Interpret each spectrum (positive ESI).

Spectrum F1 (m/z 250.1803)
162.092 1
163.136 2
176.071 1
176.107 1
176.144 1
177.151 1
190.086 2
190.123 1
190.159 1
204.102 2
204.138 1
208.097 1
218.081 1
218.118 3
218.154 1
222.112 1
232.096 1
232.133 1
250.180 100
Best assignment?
Tentative composition C15H24NO2+. Elutes at 378 s.

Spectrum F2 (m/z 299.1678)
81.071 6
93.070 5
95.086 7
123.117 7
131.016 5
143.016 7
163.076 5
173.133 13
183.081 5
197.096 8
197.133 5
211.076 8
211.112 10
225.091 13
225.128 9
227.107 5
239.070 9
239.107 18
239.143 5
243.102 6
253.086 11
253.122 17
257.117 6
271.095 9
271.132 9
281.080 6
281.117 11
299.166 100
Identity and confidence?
Fragments with one fitting formula: 123.117 C9H15+, 95.086 C7H11+, 93.070 C7H9+, 81.071 C6H9+. No formula scored well. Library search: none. Elutes at 382 s.

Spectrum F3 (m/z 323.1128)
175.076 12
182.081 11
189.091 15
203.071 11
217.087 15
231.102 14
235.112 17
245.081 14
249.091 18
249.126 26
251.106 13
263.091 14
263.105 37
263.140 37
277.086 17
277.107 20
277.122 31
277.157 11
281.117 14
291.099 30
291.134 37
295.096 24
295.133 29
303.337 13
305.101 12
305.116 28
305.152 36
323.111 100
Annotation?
Tentative composition C16H19O7+. Elutes at 381 s.

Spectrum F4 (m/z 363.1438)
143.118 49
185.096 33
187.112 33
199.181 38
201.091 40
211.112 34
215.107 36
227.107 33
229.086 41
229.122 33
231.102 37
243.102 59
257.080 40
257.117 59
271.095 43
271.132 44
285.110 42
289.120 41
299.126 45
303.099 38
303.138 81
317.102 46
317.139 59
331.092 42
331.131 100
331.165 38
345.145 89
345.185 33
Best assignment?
Composition C19H23O7+; not identified further. A better scan would help confirm this. Elutes at 387 s.

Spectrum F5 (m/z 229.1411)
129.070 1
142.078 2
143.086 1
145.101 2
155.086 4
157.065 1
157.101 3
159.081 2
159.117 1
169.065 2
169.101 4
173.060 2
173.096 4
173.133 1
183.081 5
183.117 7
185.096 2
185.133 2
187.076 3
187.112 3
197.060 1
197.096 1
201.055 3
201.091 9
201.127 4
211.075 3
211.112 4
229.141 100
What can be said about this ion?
No formula scored well. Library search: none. Elutes at 382 s.

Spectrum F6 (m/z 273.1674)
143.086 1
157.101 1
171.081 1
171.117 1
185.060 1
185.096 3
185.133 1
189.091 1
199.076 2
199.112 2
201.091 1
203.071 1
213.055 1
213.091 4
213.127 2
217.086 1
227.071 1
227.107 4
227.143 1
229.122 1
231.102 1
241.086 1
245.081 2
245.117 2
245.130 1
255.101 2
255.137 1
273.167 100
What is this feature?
Fragments with one fitting formula: 171.117 C13H15+, 157.101 C12H13+, 143.086 C11H11+. No formula scored well. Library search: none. Elutes at 386 s.

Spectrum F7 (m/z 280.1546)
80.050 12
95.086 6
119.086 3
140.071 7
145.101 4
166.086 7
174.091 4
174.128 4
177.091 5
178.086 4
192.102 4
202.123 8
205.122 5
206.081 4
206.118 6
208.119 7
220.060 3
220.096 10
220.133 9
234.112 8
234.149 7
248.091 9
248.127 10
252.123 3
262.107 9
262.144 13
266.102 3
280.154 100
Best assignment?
Mass differences fit C2H4O2 to 220.133, C2H5NO2 to 205.122. Fragments with one fitting formula: 174.128 C12H16N+, 145.101 C11H13+, 119.086 C9H11+, 95.086 C7H11+, 80.050 C5H6N+. No formula scored well. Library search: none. Elutes at 385 s.

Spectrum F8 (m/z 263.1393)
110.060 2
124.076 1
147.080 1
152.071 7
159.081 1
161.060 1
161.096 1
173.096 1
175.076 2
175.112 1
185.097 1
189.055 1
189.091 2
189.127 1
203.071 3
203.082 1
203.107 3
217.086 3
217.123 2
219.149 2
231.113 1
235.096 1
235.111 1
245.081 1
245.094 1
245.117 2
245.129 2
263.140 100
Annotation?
Tentative composition C14H19N2O3+. This spectrum alone may not be enough to confirm it. Confidence 0.66. Elutes at 383 s.
Peak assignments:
110.060 = C6H8NO+
124.076 = C7H10NO+
147.080 = C10H11O+
152.071 = C8H10NO2+
159.081 = C11H11O+
161.060 = C10H9O2+
161.096 = C11H13O+
173.096 = C12H13O+ (loss of C2H6N2O2)
175.076 = C11H11O2+ (loss of C3H8N2O)
175.112 = C12H15O+ (loss of C2H4N2O2)
185.097 = C13H13O+ (loss of CH6N2O2)
189.055 = C11H9O3+ (loss of C3H10N2)
189.091 = C12H13O2+ (loss of C2H6N2O)
189.127 = C13H17O+ (loss of CH2N2O2)
203.071 = C12H11O3+ (loss of C2H8N2)
203.082 = C11H11N2O2+ (loss of C3H8O)
203.107 = C13H15O2+ (loss of CH4N2O)
217.086 = C13H13O3+ (loss of CH6N2)
219.149 = C13H19N2O+ (loss of CO2)
231.113 = C13H15N2O2+ (loss of CH4O)
245.129 = C14H17N2O2+ (loss of H2O)
263.140 = C14H19N2O3+ (precursor)

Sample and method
Listed for the study as a whole: Synechococcus, environmental samples
Instrument: Orbitrap QExactive HF
Preparation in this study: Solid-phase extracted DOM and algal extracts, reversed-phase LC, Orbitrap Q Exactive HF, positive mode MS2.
Study design: Interlaboratory comparison of LC-MS/MS analysis of marine dissolved organic matter and algal extracts. Samples include algal extract, a marine DOM mixture, and their mixtures at different ratios, with blanks and QC.
Material: marine DOM
Study: DOM Interlab-LCMS 2021 - lab15
Accession: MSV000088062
